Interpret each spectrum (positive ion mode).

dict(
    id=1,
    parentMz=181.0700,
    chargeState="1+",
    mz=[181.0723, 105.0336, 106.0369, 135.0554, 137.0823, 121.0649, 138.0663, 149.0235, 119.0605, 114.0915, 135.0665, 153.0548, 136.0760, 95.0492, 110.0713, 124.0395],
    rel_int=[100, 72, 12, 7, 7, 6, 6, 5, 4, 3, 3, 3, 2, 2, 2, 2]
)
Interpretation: Tentative composition C7H9N4O2+. Retention time: 33 s.

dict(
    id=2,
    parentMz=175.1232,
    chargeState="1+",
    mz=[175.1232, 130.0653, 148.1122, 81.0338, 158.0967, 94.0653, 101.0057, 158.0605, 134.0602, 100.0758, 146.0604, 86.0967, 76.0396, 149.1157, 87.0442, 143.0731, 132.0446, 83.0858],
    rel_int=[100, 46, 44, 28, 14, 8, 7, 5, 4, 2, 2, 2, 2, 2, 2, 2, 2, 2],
    ion=["C11H15N2+ precursor", "C9H8N+ (loss of C2H7N)", "C10H14N+ (loss of HCN)", "", "C11H12N+ (loss of NH3)", "C6H8N+ (loss of C5H7N)", "", "", "", "", "", "C5H12N+ (loss of C6H3N)", "", "", "", "", "", ""]
)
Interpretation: Tentative composition C11H15N2+. May be an in-source fragment. Confidence 0.50. Retention time: 40 s.

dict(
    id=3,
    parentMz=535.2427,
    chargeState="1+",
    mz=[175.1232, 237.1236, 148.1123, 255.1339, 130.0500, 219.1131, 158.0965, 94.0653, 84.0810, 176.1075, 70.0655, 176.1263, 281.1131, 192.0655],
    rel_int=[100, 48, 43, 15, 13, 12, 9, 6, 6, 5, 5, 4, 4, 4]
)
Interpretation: By mass alone: 158.0965 C11H12N+, 148.1123 C10H14N+, 130.0500 C5H8NO3+, 94.0653 C6H8N+, 84.0810 C5H10N+. No confident formula. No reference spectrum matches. Retention time: 42 s.

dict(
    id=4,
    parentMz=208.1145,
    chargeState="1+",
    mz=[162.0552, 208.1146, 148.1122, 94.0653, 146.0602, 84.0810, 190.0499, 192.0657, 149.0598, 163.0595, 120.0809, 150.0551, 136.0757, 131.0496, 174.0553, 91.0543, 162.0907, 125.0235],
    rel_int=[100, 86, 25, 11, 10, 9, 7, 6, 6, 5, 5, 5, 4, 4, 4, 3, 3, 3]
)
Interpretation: By mass alone: 148.1122 C10H14N+, 94.0653 C6H8N+, 84.0810 C5H10N+. No confident formula. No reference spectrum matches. Retention time: 43 s.

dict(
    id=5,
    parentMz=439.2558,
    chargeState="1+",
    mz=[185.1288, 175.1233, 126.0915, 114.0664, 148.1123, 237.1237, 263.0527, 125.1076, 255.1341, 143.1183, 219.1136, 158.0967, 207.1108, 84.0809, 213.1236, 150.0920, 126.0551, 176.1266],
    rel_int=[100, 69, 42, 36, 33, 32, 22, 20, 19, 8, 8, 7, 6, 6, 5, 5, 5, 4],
    ion=["C9H17N2O2+", "C11H15N2+", "C7H12NO+", "C4H8N3O+", "C10H14N+", "C12H17N2O3+", "", "C7H13N2+", "C12H19N2O4+ (loss of C9H16N2O2)", "C7H15N2O+", "C12H15N2O2+", "C11H12N+", "", "C5H10N+", "C10H17N2O3+", "C9H12NO+", "C6H8NO2+", ""]
)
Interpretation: Tentative composition C21H35N4O6+. The call may need more than this one scan. Confidence 0.65. Retention time: 45 s.

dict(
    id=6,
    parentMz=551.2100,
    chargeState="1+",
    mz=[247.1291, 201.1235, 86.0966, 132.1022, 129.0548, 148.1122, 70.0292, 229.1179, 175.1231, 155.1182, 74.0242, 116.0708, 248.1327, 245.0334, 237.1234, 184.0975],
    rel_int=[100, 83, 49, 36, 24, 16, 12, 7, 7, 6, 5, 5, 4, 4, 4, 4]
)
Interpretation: By mass alone: 155.1182 C8H15N2O+, 148.1122 C10H14N+, 132.1022 C6H14NO2+, 86.0966 C5H12N+, 74.0242 C2H4NO2+, 70.0292 C3H4NO+. Tentative formulas, best first: C22H35N2O14+ (97% of fragment height). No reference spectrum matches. Retention time: 45 s.

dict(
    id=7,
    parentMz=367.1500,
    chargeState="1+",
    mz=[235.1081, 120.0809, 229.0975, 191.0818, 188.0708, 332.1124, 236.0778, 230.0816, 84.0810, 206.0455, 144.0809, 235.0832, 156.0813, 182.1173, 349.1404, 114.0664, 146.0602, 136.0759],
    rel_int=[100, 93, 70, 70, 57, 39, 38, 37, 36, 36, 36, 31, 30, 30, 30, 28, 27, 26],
    ion=["C12H15N2O3+ (loss of C5H8O4)", "C8H10N+", "C13H13N2O2+ (loss of C4H10O5)", "C10H11N2O2+ (loss of C7H12O5)", "C11H10NO2+ (loss of C6H13NO5)", "C17H18NO6+ (loss of H2O + NH3)", "C8H14NO7+ (loss of C9H9N)", "C13H12NO3+ (loss of C4H11NO4)", "C5H10N+", "C10H8NO4+ (loss of C7H15NO3)", "C10H10N+", "C12H13NO4+•", "C11H10N+", "C10H16NO2+ (loss of C7H7NO5)", "C17H21N2O6+ (loss of H2O)", "", "C9H8NO+", "C8H10NO+"]
)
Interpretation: Tentatively 1-beta-D-Glucopyranosyl-L-tryptophan, NC(Cc1cn(C2OC(CO)C(O)C(O)C2O)c2ccccc12)C(=O)O or a related isomer (C17H22N2O7, [M+H]+). Confidence 0.67. Retention time: 47 s.
Structure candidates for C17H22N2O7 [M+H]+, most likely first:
1-beta-D-Glucopyranosyl-L-tryptophan, NC(Cc1cn(C2OC(CO)C(O)C(O)C2O)c2ccccc12)C(=O)O 26%
Tryptophan 2-C-mannoside, NC(Cc1c(C2OC(CO)C(O)C(O)C2O)[nH]c2ccccc12)C(=O)O 5%
none of these 69%

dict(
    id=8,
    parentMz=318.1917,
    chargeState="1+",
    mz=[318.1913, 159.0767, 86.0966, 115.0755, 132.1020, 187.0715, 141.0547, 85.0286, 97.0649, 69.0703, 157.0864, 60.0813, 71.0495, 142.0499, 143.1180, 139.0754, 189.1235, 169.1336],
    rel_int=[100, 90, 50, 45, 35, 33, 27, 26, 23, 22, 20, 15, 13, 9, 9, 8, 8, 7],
    ion=["C15H28NO6+ precursor", "", "C5H12N+", "C6H11O2+", "C6H14NO2+ (loss of C9H14O4)", "", "C7H9O3+ (loss of C8H19NO3)", "C4H5O2+", "C6H9O+", "C5H9+", "C8H13O3+ (loss of C7H15NO3)", "C3H10N+", "C4H7O+", "C6H8NO3+ (loss of C9H20O3)", "", "C8H11O2+ (loss of C7H17NO4)", "", ""]
)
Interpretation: Tentative composition C15H28NO6+. This scan alone may not settle the call. Confidence 0.89. Retention time: 60 s.

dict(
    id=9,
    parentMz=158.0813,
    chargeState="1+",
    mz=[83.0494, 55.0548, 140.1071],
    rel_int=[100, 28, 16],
    ion=["C5H7O+ (loss of C2H5NO2)", "C4H7+ (loss of C3H5NO3)", ""]
)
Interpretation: The ion is C7H12NO3+. This scan alone may not settle the call. Confidence 0.92. Retention time: 61 s.

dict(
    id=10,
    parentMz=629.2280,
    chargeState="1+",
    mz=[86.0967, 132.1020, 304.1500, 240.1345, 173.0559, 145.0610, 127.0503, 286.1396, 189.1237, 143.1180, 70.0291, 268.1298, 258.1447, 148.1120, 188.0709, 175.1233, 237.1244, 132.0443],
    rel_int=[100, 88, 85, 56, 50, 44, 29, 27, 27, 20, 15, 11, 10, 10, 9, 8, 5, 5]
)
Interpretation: By mass alone: 173.0559 C6H9N2O4+, 148.1120 C10H14N+, 145.0610 C5H9N2O3+, 127.0503 C5H7N2O2+, 86.0967 C5H12N+, 70.0291 C3H4NO+. No confident formula. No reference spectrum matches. Retention time: 62 s.

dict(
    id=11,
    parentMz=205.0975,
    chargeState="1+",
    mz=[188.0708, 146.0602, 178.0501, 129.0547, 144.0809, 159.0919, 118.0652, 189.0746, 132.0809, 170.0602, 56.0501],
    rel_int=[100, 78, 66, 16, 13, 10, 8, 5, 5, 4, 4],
    ion=["C11H10NO2+ (loss of NH3)", "C9H8NO+ (loss of C2H5NO)", "", "", "C10H10N+ (loss of CH3NO2)", "C10H11N2+ tryptophan immonium", "C8H8N+ (piece *c1c[nH]c2ccccc12)", "", "C9H10N+ (piece *Cc1c[nH]c2ccccc12)", "C11H8NO+ (loss of H2O + NH3)", "C3H6N+ (loss of C8H7NO2)"]
)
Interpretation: [M+H]+ of C11H12N2O2, probably Tryptophan, NC(Cc1c[nH]c2ccccc12)C(=O)O. Class: Indoles and derivatives. Confidence 0.81. Retention time: 64 s.
Structure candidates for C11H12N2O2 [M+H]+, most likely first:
Tryptophan, NC(Cc1c[nH]c2ccccc12)C(=O)O 81%
none of these 19%

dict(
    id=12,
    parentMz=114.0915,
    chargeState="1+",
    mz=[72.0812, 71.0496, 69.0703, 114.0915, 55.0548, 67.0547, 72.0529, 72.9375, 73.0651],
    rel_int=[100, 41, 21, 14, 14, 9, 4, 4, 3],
    ion=["C4H10N+ (loss of C2H2O)", "C4H7O+ (loss of C2H5N)", "C5H9+ (loss of CH3NO)", "C6H12NO+ precursor", "C4H7+ (loss of C2H5NO)", "C5H7+ (loss of CH5NO)", "", "", ""]
)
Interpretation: Ion C6H12NO+, likely [M+H]+ of C6H11NO; structure open. Confidence 0.74. Retention time: 67 s.

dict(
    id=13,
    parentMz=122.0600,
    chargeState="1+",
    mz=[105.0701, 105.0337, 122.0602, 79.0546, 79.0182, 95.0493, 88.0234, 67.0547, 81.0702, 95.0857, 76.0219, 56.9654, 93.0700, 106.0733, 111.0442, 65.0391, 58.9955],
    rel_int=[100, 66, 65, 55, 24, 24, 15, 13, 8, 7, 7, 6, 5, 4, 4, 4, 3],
    ion=["", "C7H5O+ (loss of NH3)", "C7H8NO+ precursor", "C6H7+ (loss of HNCO)", "C5H3O+ (loss of C2H5N)", "C6H7O+ (loss of HCN)", "", "C5H7+ (loss of C2HNO)", "", "", "", "", "", "", "", "", ""]
)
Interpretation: The ion is C7H8NO+. Class: Benzene and substituted derivatives. Confidence 1.00. Retention time: 68 s.

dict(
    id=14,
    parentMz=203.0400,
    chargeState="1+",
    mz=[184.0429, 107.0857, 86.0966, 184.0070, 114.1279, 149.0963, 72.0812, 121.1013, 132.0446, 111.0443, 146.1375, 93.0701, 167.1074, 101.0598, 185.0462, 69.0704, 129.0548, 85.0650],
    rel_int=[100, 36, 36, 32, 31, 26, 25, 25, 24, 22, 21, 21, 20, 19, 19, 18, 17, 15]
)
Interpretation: No confident formula. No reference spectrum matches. Retention time: 71 s.

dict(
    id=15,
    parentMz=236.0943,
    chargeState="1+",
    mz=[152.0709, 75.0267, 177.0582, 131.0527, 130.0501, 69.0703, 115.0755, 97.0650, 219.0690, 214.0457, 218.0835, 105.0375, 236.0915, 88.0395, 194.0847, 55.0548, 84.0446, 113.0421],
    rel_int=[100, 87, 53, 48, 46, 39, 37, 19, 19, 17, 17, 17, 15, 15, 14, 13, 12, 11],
    ion=["C8H10NO2+ (loss of CH8O2S)", "C3H7S+ (loss of C6H11NO4)", "C7H13O3S+ (loss of C2H5NO)", "C6H11OS+ (loss of C3H7NO3)", "C5H8NO3+ (loss of C4H10OS)", "C5H9+ (loss of C4H9NO4S)", "C6H11O2+ (loss of C3H7NO2S)", "C6H9O+ (loss of C3H9NO3S)", "C9H15O4S+ (loss of NH3)", "", "", "C4H9OS+ (loss of C5H9NO3)", "", "C3H6NO2+ (loss of C6H12O2S)", "C7H16NO3S+ (loss of C2H2O)", "C4H7+ (loss of C5H11NO4S)", "C4H6NO+ (loss of C5H12O3S)", "C6H9S+ (loss of C3H9NO4)"]
)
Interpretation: Ion C9H18NO4S+, likely [M+H]+ of C9H17NO4S; structure open. Class: Carboxylic acids and derivatives. Confidence 0.87. Retention time: 79 s.
Structure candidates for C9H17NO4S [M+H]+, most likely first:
2-acetamido-3-(4-hydroxybutan-2-ylsulfanyl)propanoic acid, CC(=O)NC(CSC(C)CCO)C(=O)O 6%
N-acetyl-S-(3-hydroxypropyl-1-methyl)-cysteine, CC(=O)NC(CSCCCCO)C(=O)O 5%
none of these 89%

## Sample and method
Organism or sample type: Homo sapiens
Instrument: Q Exactive
Preparation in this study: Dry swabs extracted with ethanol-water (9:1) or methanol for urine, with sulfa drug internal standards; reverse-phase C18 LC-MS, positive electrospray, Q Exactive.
Clinical group: healthy
Method: C18 positive ESI, Q Exactive
Extract: methanol
Material: urine
Project: Amerindians UrbanizationGradient
Tags: feces, urine, skin, urban
Repository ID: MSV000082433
